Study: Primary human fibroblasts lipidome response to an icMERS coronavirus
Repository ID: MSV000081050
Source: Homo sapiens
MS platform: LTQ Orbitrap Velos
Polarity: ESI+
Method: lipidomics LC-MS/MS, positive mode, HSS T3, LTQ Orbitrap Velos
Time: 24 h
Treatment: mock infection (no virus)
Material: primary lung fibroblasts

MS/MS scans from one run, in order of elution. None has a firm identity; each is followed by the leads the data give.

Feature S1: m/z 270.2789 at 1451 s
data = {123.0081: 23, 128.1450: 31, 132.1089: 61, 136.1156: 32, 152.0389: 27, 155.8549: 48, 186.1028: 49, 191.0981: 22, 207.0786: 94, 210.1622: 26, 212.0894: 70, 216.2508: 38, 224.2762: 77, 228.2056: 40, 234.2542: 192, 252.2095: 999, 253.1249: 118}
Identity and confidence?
Ion formula probably C17H36NO+. This scan alone may not settle the call. Some main peaks are unassigned, so the spectrum may be mixed.

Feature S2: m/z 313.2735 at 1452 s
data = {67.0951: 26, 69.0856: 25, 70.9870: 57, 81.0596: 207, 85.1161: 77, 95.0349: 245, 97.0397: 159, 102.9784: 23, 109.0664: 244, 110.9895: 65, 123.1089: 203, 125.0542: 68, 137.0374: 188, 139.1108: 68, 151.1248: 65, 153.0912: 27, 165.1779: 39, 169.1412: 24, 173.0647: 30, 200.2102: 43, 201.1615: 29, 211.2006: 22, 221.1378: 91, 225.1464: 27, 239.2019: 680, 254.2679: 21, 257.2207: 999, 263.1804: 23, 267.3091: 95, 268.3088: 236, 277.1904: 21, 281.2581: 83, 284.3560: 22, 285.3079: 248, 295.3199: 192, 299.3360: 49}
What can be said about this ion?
Ion formula C19H37O3+; adduct and structure open. This scan alone may not settle the call. Some main peaks are unassigned, so the spectrum may be mixed.

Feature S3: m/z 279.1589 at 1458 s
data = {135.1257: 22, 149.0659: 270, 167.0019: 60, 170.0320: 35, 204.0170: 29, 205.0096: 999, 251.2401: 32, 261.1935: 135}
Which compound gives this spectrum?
Ion formula C16H23O4+; adduct and structure open. This scan alone may not settle the call. Some main peaks are unassigned, so the spectrum may be mixed.

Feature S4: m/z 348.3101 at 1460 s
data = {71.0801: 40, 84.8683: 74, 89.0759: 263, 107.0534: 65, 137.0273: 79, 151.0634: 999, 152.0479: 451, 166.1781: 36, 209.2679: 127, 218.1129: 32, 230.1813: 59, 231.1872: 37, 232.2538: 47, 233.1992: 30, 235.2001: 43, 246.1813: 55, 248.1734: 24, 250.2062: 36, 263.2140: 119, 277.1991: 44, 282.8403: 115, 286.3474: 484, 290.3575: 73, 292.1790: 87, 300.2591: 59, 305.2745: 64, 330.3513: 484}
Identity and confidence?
Ion formula probably C19H42NO4+. This scan alone may not settle the call.

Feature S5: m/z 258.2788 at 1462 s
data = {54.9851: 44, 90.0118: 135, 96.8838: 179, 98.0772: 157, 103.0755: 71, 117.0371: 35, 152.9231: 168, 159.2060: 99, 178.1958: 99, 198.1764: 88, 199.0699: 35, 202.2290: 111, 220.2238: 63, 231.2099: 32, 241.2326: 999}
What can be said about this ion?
Ion formula probably C16H36NO+. Some main peaks are unassigned, so the spectrum may be mixed.

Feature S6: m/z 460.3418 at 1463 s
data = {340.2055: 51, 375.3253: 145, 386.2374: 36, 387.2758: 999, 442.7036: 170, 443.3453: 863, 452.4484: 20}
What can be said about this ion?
Ion formula probably C28H46NO4+. This scan alone may not settle the call. (p = 0.90).
Annotated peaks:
- 387.2758: C24H37NO3+•
- 375.3253: C25H43O2+ (C3H3NO2 lost)
Chance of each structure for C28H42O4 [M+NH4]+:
- CC(C)(C)c1cc(OOc2cc(C(C)(C)C)c(O)c(C(C)(C)C)c2)cc(C(C)(C)C)c1O (17%)
- not listed (83%)

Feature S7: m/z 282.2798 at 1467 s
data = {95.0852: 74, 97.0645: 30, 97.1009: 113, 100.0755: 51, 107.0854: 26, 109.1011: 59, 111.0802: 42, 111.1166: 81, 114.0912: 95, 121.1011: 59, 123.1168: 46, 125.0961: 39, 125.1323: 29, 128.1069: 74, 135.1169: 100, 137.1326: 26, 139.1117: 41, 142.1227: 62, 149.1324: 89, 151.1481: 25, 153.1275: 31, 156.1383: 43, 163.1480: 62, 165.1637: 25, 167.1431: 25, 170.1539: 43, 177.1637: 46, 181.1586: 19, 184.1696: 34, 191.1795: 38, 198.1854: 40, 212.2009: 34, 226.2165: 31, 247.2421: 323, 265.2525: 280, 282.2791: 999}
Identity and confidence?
A weak lead: FA 18:1 amide, C18H35NO, [M+H]+. (p = 0.53).
Annotated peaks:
- 282.2791: C18H36NO+ precursor
- 265.2525: C18H33O+ (NH3 lost)
- 247.2421: C18H31+ (H2O + NH3 lost)
- 226.2165: C14H28NO+ (C4H8 lost)
- 212.2009: C13H26NO+ (C5H10 lost)
- 198.1854: C12H24NO+ (C6H12 lost)
- 184.1696: C11H22NO+ (C7H14 lost)
- 181.1586: C12H21O+
- 170.1539: C10H20NO+
- 167.1431: C11H19O+
- 165.1637: C12H21+
- 156.1383: C9H18NO+
- 153.1275: C10H17O+
- 151.1481: C11H19+
- 149.1324: C11H17+
- 142.1227: C8H16NO+
- 139.1117: C9H15O+
- 137.1326: C10H17+
- 135.1169: C10H15+
- 128.1069: C7H14NO+
- 125.1323: C9H17+
- 125.0961: C8H13O+
- 123.1168: C9H15+
- 121.1011: C9H13+
- 114.0912: C6H12NO+
- 111.1166: C8H15+
- 111.0802: C7H11O+
- 109.1011: C8H13+
- 107.0854: C8H11+
- 100.0755: C5H10NO+
- 97.1009: C7H13+
- 97.0645: C6H9O+
- 95.0852: C7H11+

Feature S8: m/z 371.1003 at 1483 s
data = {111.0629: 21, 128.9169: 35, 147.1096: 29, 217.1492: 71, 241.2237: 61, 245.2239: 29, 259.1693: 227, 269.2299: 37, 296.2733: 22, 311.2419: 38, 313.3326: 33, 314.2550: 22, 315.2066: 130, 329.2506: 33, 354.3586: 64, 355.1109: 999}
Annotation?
Likely siloxane background ion. This scan alone may not settle the call. (p = 0.93)

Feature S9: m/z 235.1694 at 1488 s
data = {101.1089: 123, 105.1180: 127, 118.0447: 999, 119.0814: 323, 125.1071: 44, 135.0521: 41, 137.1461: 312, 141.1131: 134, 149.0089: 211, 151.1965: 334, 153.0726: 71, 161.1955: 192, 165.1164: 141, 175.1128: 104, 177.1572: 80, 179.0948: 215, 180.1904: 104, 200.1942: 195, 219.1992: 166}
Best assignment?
Ion formula probably C15H23O2+. This scan alone may not settle the call. Some main peaks are unassigned, so the spectrum may be mixed.

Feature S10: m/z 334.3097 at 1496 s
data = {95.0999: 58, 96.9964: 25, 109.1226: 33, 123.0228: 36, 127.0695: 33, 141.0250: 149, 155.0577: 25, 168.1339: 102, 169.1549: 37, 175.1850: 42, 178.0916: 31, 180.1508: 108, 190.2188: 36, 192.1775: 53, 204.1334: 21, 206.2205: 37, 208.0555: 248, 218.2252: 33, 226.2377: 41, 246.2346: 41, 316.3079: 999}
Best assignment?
Ion formula C22H40NO+; adduct and structure open. This scan alone may not settle the call. Some main peaks are unassigned, so the spectrum may be mixed.

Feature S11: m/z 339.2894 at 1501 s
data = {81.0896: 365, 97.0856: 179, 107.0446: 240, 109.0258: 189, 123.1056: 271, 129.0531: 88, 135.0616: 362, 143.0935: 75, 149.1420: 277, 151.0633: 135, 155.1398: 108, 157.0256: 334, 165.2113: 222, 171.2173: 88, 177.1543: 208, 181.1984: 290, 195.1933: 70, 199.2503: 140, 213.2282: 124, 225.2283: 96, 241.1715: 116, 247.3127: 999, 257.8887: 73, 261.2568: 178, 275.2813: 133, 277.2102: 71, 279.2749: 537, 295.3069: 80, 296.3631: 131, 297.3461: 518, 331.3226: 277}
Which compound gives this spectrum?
Ion formula C21H39O3+; adduct and structure open. This scan alone may not settle the call. Some main peaks are unassigned, so the spectrum may be mixed.

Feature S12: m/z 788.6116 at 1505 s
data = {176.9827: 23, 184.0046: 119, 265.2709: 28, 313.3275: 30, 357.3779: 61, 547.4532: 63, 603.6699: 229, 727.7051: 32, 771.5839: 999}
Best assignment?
[M+NH4]+ of C40H82O13; a weak lead is CCCCCCCCCCCCCCCCOCCOCCOCCOCCOCCOCCOCCOCCOCCOCCOCCOCCO or something close to it. This scan alone may not settle the call. (p = 0.51).
Annotated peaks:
- 771.5839: C40H83O13+ (NH3 lost)
Chance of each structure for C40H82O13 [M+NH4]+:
- CCCCCCCCCCCCCCCCOCCOCCOCCOCCOCCOCCOCCOCCOCCOCCOCCOCCO (51%)
- not listed (49%)

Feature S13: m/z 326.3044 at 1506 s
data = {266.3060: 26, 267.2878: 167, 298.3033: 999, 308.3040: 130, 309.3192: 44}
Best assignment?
Ion formula probably C20H40NO2+. Some main peaks are unassigned, so the spectrum may be mixed.

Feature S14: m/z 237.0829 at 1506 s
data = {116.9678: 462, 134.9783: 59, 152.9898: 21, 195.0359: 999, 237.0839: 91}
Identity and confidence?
Reads as calcium adduct ion (CaC8H21O3S+). (p = 0.93)

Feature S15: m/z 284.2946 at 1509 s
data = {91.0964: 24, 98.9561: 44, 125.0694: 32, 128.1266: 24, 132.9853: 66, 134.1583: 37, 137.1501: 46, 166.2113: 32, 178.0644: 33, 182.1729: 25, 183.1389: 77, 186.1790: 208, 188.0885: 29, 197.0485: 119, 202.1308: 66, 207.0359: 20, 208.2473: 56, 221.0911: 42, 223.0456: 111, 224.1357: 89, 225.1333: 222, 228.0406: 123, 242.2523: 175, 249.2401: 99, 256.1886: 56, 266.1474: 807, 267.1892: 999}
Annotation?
Ion formula probably C18H38NO+. Some main peaks are unassigned, so the spectrum may be mixed.

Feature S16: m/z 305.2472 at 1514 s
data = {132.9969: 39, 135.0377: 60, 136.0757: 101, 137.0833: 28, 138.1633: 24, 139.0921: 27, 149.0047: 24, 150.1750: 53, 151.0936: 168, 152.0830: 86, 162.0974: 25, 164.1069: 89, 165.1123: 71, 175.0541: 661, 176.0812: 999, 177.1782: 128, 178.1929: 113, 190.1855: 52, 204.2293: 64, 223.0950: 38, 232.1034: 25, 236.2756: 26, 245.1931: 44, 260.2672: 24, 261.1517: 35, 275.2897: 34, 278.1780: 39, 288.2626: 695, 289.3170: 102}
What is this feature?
Ion formula C20H33O2+; adduct and structure open. This scan alone may not settle the call. Some main peaks are unassigned, so the spectrum may be mixed.
